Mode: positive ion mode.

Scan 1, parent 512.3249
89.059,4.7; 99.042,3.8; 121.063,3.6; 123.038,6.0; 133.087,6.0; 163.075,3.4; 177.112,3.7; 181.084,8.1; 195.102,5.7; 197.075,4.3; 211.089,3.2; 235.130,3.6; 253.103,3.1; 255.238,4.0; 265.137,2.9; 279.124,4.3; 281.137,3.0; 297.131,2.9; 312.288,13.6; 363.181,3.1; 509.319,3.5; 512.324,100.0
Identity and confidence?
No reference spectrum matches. No confident formula. By mass alone: 133.087 C6H13O3+, 89.059 C4H9O2+. Commonly read as 133.087 (polyethylene glycol unit), 89.059 (polyethylene glycol unit), though other structures fit. RT = 407 s

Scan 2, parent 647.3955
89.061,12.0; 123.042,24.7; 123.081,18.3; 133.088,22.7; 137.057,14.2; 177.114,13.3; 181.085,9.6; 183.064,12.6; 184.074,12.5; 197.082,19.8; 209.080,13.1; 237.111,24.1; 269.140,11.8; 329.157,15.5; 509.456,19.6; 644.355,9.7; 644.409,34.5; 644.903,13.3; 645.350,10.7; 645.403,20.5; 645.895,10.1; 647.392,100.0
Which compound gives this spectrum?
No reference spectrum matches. No confident formula. By mass alone: 123.081 C8H11O+, 89.061 C4H9O2+. Commonly read as 89.061 (polyethylene glycol unit), though other structures fit. RT = 424 s

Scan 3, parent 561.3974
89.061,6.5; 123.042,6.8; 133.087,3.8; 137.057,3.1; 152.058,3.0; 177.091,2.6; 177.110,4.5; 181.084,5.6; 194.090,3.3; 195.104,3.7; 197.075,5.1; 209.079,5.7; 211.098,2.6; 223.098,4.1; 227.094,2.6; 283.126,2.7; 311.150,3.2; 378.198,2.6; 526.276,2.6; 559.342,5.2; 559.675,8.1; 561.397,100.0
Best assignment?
Tentative composition C28H58NaO9+. RT = 427 s.
Peaks: 89.061 = C4H9O2+; 133.087 = C6H13O3+; 177.091 = C11H13O2+; 211.098 = C11H15O4+; 223.098 = C12H15O4+; 561.397 = C28H58NaO9+ (precursor)

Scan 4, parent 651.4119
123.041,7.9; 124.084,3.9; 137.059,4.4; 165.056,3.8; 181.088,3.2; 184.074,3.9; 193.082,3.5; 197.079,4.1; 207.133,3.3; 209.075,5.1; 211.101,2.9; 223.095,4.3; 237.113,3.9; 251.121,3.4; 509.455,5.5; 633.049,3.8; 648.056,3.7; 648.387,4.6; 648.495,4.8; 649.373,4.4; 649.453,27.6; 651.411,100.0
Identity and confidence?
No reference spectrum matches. No confident formula. RT = 430 s

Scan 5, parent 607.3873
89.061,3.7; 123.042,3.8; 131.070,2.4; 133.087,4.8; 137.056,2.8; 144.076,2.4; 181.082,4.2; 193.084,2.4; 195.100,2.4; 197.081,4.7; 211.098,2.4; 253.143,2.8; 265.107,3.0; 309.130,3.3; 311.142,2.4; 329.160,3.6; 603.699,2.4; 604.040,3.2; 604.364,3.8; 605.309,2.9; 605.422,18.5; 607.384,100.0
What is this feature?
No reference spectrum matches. No confident formula. By mass alone: 144.076 C5H10N3O2+, 89.061 C4H9O2+. Commonly read as 89.061 (polyethylene glycol unit), though other structures fit. RT = 430 s

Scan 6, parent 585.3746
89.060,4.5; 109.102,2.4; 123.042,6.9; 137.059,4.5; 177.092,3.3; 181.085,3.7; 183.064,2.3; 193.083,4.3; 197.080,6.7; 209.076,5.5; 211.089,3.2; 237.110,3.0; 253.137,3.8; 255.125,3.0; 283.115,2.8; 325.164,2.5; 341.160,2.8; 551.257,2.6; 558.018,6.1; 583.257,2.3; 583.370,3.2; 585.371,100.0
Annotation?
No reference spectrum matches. No confident formula. By mass alone: 109.102 C8H13+, 89.060 C4H9O2+. Commonly read as 89.060 (polyethylene glycol unit), though other structures fit. RT = 431 s

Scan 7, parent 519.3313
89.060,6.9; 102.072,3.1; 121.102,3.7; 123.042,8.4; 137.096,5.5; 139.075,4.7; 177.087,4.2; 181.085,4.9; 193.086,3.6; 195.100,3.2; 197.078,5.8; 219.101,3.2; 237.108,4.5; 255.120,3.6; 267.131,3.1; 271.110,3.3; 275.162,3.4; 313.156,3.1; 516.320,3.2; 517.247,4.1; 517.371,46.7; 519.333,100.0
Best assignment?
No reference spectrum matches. No confident formula. By mass alone: 121.102 C9H13+, 89.060 C4H9O2+. RT = 433 s

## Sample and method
Species: Ceratotherium simum simum
Mass spectrometer: maXis
Preparation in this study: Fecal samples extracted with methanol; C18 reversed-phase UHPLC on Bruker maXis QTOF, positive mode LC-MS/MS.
Extract: methanol
Method: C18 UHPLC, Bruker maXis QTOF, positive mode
Material: feces
Dataset: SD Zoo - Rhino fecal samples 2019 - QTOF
Keywords: rhino, transition, fecal metabolome
MassIVE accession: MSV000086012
